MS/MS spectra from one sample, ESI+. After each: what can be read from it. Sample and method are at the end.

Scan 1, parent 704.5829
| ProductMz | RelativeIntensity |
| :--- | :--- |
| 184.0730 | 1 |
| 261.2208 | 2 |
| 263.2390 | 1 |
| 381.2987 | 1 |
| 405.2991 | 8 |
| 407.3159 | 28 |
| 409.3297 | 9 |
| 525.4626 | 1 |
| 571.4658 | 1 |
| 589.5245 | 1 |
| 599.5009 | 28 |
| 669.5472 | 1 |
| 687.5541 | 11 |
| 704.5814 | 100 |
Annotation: Likely formula C43H74O6 ([M+NH4]+, ion C43H78NO6+). It comes off at 8.3 min.
Fragment ions: m/z 261.2208 C18H29O+; m/z 405.2991 C25H41O4+; m/z 407.3159 C25H43O4+; m/z 409.3297 C25H45O4+; m/z 525.4626 C36H61O2+; m/z 599.5009 C39H67O4+; m/z 669.5472 C43H73O5+ (H2O + NH3 lost); m/z 687.5541 C43H75O6+ (NH3 lost); m/z 704.5814 C43H78NO6+ (precursor)

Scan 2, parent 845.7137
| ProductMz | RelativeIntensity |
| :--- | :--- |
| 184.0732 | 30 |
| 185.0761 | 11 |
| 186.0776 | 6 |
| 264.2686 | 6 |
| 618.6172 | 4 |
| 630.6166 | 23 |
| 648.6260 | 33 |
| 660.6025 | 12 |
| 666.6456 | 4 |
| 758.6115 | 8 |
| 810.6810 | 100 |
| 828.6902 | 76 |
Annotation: Precursor loses NH3 to 828.6902, H2O + NH3 to 810.6810. It comes off at 8.3 min.

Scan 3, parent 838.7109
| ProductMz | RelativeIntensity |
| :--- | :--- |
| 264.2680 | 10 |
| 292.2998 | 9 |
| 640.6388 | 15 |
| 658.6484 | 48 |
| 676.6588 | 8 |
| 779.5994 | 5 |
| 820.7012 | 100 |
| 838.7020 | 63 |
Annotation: Precursor loses H2O to 820.7012, C6H12O6 to 658.6484. It comes off at 8.3 min.

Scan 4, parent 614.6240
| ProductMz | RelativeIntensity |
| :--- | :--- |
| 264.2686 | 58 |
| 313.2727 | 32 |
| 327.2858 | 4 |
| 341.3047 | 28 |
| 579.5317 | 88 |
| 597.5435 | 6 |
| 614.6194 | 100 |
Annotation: Tentative composition C42H80NO+. It comes off at 8.4 min.

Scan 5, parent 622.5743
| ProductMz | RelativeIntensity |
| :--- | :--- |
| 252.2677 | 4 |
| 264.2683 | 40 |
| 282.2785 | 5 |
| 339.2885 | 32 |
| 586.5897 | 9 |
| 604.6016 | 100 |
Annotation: Composition C39H76NO4+; not identified further. It comes off at 8.5 min.

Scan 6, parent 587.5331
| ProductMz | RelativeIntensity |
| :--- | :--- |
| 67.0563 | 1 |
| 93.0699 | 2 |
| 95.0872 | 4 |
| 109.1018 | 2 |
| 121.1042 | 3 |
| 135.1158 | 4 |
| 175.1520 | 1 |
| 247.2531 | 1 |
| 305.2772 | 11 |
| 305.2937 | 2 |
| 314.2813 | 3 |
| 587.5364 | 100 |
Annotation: By mass alone: 109.1018 C8H13+, 93.0699 C7H9+. It comes off at 8.6 min.

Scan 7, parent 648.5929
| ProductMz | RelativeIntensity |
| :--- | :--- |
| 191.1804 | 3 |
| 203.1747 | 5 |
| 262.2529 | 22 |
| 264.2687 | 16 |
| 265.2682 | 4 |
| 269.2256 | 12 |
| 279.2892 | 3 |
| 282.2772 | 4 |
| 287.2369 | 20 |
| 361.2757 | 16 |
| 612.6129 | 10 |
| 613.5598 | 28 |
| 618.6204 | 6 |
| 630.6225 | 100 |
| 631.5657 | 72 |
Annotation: Composition C41H78NO4+; not identified further. It comes off at 8.6 min.

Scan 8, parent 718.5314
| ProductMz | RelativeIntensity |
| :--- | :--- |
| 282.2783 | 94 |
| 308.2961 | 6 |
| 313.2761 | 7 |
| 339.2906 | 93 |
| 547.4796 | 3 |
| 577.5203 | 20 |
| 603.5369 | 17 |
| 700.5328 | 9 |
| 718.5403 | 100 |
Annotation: Likely formula C39H76NO8P ([M+H]+, ion C39H77NO8P+). It comes off at 8.6 min.
Fragment ions: m/z 282.2783 C18H36NO+; m/z 308.2961 C20H38NO+; m/z 339.2906 C21H39O3+; m/z 577.5203 C37H69O4+; m/z 718.5403 C39H77NO8P+ (precursor)
Possible structures for C39H76NO8P [M+H]+ (probability): 30% CCCCCCCCC=CCCCCCCCC(=O)OCC(O)COP(=O)(O)OCCNC(=O)CCCCCCCCCCCCCCC; 4% CCCCCCCCCCCCC=COCC(COP(=O)(O)OCCNC(=O)CCCCCCCCCCCCCCC)OC(=O)CCC; 66% something else

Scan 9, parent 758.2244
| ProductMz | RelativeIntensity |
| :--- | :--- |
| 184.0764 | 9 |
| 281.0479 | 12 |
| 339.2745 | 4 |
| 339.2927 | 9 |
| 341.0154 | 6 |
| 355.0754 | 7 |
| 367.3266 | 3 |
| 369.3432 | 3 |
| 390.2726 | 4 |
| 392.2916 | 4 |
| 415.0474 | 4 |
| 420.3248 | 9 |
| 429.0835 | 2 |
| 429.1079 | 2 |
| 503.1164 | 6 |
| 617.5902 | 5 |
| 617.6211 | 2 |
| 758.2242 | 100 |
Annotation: Likely siloxane background ion. This scan alone may not settle the call. It comes off at 8.6 min.

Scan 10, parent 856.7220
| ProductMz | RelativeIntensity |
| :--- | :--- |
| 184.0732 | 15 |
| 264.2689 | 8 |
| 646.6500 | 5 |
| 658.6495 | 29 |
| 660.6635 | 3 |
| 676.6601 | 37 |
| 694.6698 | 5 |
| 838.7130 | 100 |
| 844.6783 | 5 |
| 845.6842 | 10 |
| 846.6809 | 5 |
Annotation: Tentatively the lipid HexCer 44:1;O3 (C50H97NO9, [M+H]+). It comes off at 8.7 min.
Fragment ions: m/z 184.0732 C9H12O4+•; m/z 264.2689 C18H34N+; m/z 646.6500 C43H84NO2+; m/z 658.6495 C44H84NO2+; m/z 676.6601 C44H86NO3+; m/z 694.6698 C44H88NO4+; m/z 838.7130 C50H96NO8+ (H2O lost)

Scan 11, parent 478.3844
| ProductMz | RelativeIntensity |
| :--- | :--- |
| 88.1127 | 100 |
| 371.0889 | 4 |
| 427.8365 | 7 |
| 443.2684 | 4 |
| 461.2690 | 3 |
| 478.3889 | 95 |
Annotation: Tentative composition C29H52NO4+. This scan alone may not settle the call. It comes off at 8.8 min.
Fragment ions: m/z 88.1127 C5H14N+; m/z 478.3889 C29H52NO4+ (precursor)

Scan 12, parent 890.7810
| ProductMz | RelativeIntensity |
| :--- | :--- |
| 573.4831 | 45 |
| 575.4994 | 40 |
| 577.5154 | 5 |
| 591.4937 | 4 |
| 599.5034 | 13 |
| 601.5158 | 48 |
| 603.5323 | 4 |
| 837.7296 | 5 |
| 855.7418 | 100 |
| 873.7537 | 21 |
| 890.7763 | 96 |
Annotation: Tentative composition C55H104NO7+. It comes off at 9.2 min.
Fragment ions: m/z 575.4994 C37H67O4+; m/z 577.5154 C37H69O4+; m/z 601.5158 C39H69O4+; m/z 837.7296 C55H97O5+ (2 H2O + NH3 lost); m/z 855.7418 C55H99O6+ (H2O + NH3 lost); m/z 873.7537 C55H101O7+ (NH3 lost); m/z 890.7763 C55H104NO7+ (precursor)

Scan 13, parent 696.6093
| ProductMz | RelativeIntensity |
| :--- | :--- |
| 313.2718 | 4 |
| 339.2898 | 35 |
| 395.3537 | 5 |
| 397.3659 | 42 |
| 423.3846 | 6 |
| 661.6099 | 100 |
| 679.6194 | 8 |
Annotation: Tentative composition C42H82NO6+. This scan alone may not settle the call. It comes off at 9.3 min.

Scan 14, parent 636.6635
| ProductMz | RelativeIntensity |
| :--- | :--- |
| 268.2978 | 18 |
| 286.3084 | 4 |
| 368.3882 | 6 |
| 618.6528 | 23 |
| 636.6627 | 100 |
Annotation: [M+H]+ of C42H85NO2; a weak lead is N-[(2S,3R)-3-hydroxyoctadecan-2-yl]tetracosanamide, CCCCCCCCCCCCCCCCCCCCCCCC(=O)NC(C)C(O)CCCCCCCCCCCCCCC or something close to it. It comes off at 9.4 min.
Fragment ions: m/z 268.2978 C18H38N+; m/z 286.3084 C18H40NO+; m/z 368.3882 C24H50NO+; m/z 618.6528 C42H84NO+ (H2O lost); m/z 636.6627 C42H86NO2+ (precursor)
Possible structures for C42H85NO2 [M+H]+ (probability): 53% N-[(2S,3R)-3-hydroxyoctadecan-2-yl]tetracosanamide, CCCCCCCCCCCCCCCCCCCCCCCC(=O)NC(C)C(O)CCCCCCCCCCCCCCC; 5% N-(1-hydroxyoctadecan-2-yl)tetracosanamide, CCCCCCCCCCCCCCCCCCCCCCCC(=O)NC(CO)CCCCCCCCCCCCCCCC; 42% something else

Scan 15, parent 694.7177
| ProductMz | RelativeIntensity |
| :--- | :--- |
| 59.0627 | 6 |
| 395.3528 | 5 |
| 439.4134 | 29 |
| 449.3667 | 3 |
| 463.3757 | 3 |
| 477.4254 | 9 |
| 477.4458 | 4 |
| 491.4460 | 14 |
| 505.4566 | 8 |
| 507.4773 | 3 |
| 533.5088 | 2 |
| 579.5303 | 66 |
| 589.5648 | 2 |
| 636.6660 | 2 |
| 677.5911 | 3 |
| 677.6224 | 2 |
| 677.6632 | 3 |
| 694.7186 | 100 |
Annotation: Likely inorganic or metal-containing ion. This scan alone may not settle the call. It comes off at 9.4 min.

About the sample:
Species: Mus musculus
Study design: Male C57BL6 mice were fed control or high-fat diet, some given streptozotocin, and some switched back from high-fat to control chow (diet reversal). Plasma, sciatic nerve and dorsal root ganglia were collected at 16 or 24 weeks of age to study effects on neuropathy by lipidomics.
Run details: material: sciatic nerve; treatment: high-fat diet plus streptozotocin, diet reversed to control; strain: C57BL/6; time: 24 weeks of age
Title: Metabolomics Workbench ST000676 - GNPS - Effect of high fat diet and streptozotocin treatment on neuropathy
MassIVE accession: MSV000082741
